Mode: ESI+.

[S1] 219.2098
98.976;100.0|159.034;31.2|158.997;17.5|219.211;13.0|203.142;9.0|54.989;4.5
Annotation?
Best ion formula, uncertain: C16H27+. This scan alone may not settle the call. Some main peaks are unassigned, so the spectrum may be mixed. It comes off at 654 s.

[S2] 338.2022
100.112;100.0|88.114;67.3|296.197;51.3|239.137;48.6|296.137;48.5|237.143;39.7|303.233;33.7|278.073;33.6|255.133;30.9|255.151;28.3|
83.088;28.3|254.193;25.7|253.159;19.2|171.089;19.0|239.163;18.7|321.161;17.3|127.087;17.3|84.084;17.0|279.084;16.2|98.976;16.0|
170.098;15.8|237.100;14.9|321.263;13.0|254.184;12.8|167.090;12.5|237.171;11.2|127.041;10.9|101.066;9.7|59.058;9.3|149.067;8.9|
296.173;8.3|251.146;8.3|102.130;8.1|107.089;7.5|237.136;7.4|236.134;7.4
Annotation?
Fragments with one fitting formula: 100.112 C6H14N+. It comes off at 674 s.

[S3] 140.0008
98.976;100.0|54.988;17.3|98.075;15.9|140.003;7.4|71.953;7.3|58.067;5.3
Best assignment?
Likely inorganic or metal-containing ion. (p = 0.80). It comes off at 840 s.

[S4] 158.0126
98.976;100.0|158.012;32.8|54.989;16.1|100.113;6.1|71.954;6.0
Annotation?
Likely inorganic or metal-containing ion. (p = 0.80). It comes off at 869 s.

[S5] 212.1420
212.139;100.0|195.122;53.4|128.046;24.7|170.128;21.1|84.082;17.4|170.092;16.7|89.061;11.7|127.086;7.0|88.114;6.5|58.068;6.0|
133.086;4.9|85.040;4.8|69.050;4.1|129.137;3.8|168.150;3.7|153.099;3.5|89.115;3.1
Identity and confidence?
Fragments with one fitting formula: 89.061 C4H9O2+, 84.082 C5H10N+. Possible markers: 89.061 (polyethylene glycol unit), 84.082 (lysine or pipecolate immonium). It comes off at 872 s.

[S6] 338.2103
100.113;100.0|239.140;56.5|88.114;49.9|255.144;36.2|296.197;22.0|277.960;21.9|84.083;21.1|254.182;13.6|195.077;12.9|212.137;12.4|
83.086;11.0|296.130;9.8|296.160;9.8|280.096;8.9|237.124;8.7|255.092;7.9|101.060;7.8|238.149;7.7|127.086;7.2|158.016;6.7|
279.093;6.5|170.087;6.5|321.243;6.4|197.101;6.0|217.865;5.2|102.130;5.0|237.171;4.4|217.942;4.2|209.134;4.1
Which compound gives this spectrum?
Fragments with one fitting formula: 100.113 C6H14N+, 83.086 C6H11+. It comes off at 876 s.

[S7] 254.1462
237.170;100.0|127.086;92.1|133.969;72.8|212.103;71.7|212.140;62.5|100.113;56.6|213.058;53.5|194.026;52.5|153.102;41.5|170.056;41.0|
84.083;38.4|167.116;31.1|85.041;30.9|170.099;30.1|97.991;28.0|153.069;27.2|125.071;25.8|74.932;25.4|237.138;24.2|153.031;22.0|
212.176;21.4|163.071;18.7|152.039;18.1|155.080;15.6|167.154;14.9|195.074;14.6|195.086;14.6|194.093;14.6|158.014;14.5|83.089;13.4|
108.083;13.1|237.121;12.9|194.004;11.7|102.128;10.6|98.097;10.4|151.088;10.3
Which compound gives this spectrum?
Precursor loses NH3 to 237.121. Fragments with one fitting formula: 102.128 C6H16N+, 98.097 C6H12N+. It comes off at 885 s.

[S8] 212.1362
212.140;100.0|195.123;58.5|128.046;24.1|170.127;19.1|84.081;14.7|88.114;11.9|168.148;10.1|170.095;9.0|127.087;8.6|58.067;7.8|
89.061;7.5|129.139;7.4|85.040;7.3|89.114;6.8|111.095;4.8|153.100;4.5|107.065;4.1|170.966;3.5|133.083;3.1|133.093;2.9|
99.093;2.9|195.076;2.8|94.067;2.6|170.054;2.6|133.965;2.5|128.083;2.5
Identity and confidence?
Precursor loses C2H2O to 170.127. Fragments with one fitting formula: 129.139 C7H17N2+, 84.081 C5H10N+. Possible markers: 84.081 (lysine or pipecolate immonium). It comes off at 948 s.

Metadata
Organism or sample type: Homo sapiens
Method: reversed-phase LC-MS, positive mode, QTOF
Treatment: peak exercise
Clinical group: scleroderma, high risk, borderline pulmonary pressures
Material: plasma
Data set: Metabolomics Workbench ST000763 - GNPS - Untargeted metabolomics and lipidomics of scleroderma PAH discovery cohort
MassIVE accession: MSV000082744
